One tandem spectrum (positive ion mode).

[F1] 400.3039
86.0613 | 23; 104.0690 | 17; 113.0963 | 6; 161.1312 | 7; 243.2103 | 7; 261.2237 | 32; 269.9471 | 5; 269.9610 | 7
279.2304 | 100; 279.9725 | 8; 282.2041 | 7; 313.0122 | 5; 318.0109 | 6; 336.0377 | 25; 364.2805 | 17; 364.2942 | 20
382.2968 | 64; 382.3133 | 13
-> Tentative composition C22H42NO5+. A better scan would help confirm this. RT = 1078 s

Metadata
Sample origin: Aspergillus sydowii
MS platform: TripleTOF 5600
Study design: Aspergillus sydowii was grown at optimal (1 M) and saturated (5.13 M) NaCl to study the metabolome under hypersaline stress. Culture supernatants were compared with their matching salt media controls without the fungus.
Strain: EXF-12860
Treatment: 5.13 M NaCl
Material: culture supernatant
Time: 4 days
Method: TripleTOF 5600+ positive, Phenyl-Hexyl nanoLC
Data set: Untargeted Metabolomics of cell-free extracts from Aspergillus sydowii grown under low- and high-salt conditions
